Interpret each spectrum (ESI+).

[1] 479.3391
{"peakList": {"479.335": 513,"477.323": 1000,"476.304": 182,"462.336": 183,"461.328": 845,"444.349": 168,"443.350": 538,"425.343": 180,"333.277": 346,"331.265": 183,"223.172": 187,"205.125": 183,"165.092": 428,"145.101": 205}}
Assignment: Ion formula probably C28H47O6+. Observed at 8.7 min.
Fragment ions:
145.101 = C11H13+
165.092 = C10H13O2+
205.125 = C13H17O2+
223.172 = C14H23O2+
331.265 = C22H35O2+
461.328 = C28H45O5+ (H2O lost)
479.335 = C28H47O6+ (precursor)

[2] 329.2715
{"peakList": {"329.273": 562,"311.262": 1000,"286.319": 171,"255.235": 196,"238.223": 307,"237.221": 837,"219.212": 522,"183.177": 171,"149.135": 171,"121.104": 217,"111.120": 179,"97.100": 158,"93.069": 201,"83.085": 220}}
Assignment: Tentatively the lipid MG 16:1 (C19H36O4, [M+H]+). Observed at 8.7 min.
Fragment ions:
83.085 = C6H11+
93.069 = C7H9+
97.100 = C7H13+
219.212 = C16H27+
237.221 = C16H29O+ (C3H8O3 lost)
255.235 = C16H31O2+ (C3H6O2 lost)
311.262 = C19H35O3+ (H2O lost)

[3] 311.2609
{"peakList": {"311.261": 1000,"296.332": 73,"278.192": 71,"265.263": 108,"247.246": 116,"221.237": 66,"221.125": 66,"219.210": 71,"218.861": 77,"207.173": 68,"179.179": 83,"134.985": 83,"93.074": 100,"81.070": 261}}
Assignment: Ion formula probably C19H35O3+. This scan alone may not settle the call. Observed at 8.7 min.

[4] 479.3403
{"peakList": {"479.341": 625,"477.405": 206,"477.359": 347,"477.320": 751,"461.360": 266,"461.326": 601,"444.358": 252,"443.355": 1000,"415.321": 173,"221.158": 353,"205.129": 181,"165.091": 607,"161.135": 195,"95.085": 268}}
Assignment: No formula scored well. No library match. Observed at 8.7 min.

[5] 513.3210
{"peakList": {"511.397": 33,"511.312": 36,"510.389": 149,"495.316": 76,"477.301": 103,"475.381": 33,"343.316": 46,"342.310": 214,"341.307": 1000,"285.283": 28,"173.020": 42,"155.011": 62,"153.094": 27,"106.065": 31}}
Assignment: Likely the lipid LPG 18:0 (C24H49O9P, [M+H]+). Observed at 8.7 min.
Fragment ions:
155.011 = C3H8O5P+
173.020 = C3H10O6P+
341.307 = C21H41O3+
477.301 = C24H46O7P+ (2 H2O lost)
495.316 = C24H48O8P+ (H2O lost)

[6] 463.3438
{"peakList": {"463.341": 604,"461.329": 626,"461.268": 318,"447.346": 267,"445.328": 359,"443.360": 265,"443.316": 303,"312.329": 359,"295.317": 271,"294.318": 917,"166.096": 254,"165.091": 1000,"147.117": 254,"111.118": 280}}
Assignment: Ion formula probably C28H47O5+. Observed at 8.7 min.

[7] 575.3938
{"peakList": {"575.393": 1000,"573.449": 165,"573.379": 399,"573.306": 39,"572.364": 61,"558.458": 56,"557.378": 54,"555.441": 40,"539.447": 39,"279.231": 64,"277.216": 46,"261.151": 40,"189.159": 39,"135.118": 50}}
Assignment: By mass alone: 135.118 C10H15+. No formula scored well. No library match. Observed at 8.7 min.

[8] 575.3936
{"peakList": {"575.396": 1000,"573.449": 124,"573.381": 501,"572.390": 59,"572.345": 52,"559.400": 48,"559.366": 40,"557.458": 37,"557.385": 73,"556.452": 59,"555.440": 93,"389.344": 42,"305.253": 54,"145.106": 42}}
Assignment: Neutral losses: H2O to 557.385. No formula scored well. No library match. Observed at 8.7 min.

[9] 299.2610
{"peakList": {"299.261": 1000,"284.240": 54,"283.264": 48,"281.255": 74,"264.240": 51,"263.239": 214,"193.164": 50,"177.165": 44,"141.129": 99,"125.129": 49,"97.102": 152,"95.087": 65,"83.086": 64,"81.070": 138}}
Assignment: Ion formula probably C18H35O3+. Observed at 8.8 min.
Ranked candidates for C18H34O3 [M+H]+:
7% FA 18:1+1O, CCCCCCCCC1OC1CCCCCCCC(=O)O
93% none of these
Fragment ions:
81.070 = C6H9+
83.086 = C6H11+
95.087 = C7H11+
97.102 = C7H13+
141.129 = C9H17O+
263.239 = C18H31O+ (2 H2O lost)
299.261 = C18H35O3+ (precursor)

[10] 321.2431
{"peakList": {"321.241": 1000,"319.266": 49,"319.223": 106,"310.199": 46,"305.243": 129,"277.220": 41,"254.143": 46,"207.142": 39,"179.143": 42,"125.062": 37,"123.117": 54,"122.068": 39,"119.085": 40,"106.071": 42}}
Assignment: Ion formula probably C18H34NaO3+. Another ion of the same compound would help confirm this. Observed at 8.8 min.

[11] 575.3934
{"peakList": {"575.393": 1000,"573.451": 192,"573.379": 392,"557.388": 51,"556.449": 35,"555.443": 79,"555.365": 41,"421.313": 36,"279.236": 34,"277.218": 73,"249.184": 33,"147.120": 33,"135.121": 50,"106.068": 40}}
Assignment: No formula scored well. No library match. Observed at 8.8 min.

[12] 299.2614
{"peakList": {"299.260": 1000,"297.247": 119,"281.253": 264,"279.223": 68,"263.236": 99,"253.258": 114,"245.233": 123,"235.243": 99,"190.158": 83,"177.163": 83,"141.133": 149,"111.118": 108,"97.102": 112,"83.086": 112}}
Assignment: The ion is C18H35O3+. This scan alone may not settle the call. Observed at 8.8 min.

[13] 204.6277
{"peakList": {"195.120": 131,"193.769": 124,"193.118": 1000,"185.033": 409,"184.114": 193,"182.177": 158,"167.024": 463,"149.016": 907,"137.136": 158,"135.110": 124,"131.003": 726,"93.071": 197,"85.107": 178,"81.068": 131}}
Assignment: No formula scored well. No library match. Observed at 8.8 min.

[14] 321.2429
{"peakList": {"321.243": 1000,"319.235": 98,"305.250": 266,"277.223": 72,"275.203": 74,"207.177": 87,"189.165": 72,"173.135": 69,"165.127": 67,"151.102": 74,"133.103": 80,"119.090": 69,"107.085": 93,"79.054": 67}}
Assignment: Ion formula probably C20H33O3+. Observed at 8.8 min.

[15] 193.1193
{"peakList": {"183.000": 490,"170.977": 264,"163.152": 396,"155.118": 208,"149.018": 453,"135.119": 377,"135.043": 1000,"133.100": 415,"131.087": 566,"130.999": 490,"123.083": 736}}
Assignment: No formula scored well. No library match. Observed at 8.8 min.

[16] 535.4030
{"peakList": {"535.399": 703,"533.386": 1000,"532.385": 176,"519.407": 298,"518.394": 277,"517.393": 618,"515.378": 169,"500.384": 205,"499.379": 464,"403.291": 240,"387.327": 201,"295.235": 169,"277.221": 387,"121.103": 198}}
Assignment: Neutral losses: H2O to 517.393, 2 H2O to 499.379. By mass alone: 121.103 C9H13+. No formula scored well. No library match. Observed at 8.8 min.

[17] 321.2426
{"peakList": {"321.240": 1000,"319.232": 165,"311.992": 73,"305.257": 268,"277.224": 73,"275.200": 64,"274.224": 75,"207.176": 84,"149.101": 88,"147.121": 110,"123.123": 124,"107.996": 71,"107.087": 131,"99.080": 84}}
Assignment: Ion formula probably C18H34NaO3+. Another ion of the same compound would help confirm this. Observed at 8.8 min.

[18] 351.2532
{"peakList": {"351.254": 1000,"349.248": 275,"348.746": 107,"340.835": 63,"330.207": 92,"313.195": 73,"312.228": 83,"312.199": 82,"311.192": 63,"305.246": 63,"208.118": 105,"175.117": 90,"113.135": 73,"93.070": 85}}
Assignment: Ion formula probably C19H36NaO4+. Another ion of the same compound would help confirm this. Observed at 8.8 min.

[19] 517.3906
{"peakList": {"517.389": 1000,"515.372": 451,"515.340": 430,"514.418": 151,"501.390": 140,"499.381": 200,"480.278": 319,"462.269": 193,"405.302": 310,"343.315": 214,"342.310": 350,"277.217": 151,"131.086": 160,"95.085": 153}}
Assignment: Ion formula probably C32H53O5+. Observed at 8.8 min.

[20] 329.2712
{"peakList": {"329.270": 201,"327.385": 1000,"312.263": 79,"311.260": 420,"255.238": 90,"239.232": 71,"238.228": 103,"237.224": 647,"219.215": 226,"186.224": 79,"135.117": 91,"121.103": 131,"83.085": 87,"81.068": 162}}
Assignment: Ion formula probably C19H37O4+. This scan alone may not settle the call. Observed at 8.8 min.

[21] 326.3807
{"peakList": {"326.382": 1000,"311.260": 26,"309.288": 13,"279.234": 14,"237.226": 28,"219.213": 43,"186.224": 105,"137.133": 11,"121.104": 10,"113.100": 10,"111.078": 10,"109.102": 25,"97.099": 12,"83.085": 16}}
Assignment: Tentatively Didecyl-dimethylammonium, CCCCCCCCCC[N+](C)(C)CCCCCCCCCC or a related isomer (C22H48N, [M]+). Observed at 8.8 min.

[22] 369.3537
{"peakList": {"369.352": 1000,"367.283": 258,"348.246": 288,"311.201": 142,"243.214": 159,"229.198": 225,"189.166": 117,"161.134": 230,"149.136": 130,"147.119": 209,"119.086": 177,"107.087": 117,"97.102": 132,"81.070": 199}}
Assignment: Ion formula probably C27H45+. Observed at 8.8 min.
Ranked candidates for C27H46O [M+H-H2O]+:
7% Cholesterol, CC(C)CCCC(C)C1CCC2C3CC=C4CC(O)CCC4(C)C3CCC12C
3% CC(C)CCCC(C)C1CCC2C3CC(O)C4=CCCCC4(C)C3CCC12C
90% none of these
Fragment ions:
81.070 = C6H9+
97.102 = C7H13+
107.087 = C8H11+
119.086 = C9H11+
161.134 = C12H17+
189.166 = C14H21+
229.198 = C17H25+
243.214 = C18H27+
369.352 = C27H45+ (precursor)

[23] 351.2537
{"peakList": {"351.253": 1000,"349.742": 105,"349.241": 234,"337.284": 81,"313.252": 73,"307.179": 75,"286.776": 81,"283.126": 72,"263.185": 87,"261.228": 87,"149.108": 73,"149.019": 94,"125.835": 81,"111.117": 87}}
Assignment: Ion formula probably C19H36NaO4+. Another ion of the same compound would help confirm this. Observed at 8.8 min.

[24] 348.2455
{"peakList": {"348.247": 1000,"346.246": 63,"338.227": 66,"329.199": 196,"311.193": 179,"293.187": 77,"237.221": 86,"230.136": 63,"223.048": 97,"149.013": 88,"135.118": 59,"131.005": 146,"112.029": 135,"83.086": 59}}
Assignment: By mass alone: 135.118 C10H15+, 83.086 C6H11+. No formula scored well. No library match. Observed at 8.8 min.

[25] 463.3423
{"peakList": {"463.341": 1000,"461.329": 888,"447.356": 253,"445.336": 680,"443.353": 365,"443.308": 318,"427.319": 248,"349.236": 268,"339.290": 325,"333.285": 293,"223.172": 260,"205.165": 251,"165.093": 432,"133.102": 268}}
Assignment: Ion formula probably C28H47O5+. Observed at 8.8 min.
Ranked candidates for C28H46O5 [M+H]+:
15% Hippuristanol, CC1CC2(OC3CC4C5CCC6CC(O)CCC6(C)C5C(O)CC4(C)C3C2(C)O)OC1(C)C
85% none of these
Fragment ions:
133.102 = C10H13+
165.093 = C10H13O2+
223.172 = C14H23O2+
339.290 = C21H39O3+
349.236 = C21H33O4+
427.319 = C28H43O3+ (2 H2O lost)
445.336 = C28H45O4+ (H2O lost)
463.341 = C28H47O5+ (precursor)

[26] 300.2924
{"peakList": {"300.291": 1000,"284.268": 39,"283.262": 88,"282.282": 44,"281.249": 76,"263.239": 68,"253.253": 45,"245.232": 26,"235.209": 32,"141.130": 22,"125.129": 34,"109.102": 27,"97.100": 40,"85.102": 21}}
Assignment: The ion is C18H38NO2+. Observed at 8.9 min.

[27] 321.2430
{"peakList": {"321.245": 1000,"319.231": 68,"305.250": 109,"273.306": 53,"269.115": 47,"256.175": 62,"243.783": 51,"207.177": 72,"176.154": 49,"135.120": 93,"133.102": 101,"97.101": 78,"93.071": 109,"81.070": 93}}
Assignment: The ion is C20H33O3+. Observed at 8.9 min.

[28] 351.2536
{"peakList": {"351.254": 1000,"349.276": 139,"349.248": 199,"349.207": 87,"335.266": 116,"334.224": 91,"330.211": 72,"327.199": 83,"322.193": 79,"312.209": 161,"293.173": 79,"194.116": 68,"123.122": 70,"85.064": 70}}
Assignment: Ion formula probably C21H35O4+. This scan alone may not settle the call. Observed at 8.9 min.

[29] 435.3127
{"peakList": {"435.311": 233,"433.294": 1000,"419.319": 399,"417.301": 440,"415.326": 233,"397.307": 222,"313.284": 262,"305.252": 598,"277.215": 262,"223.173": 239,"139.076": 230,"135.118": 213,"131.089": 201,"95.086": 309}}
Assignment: Ion formula probably C26H43O5+. Observed at 8.9 min.

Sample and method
Organism or sample type: Mus musculus
Acquired on: maXis
Study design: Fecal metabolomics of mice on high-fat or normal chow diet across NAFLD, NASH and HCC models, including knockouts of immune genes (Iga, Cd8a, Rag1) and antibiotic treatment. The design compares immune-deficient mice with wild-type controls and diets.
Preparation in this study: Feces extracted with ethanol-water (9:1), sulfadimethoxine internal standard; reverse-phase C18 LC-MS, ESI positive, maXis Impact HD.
Genotype: Cd8a knockout
Antibiotics: none
Time: 6 months
Strain: C57Bl/6
Extract: ethanol-water (9:1)
Material: feces
Method: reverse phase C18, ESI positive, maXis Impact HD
Treatment: high-fat diet
Health: obese, CD8KO
Title: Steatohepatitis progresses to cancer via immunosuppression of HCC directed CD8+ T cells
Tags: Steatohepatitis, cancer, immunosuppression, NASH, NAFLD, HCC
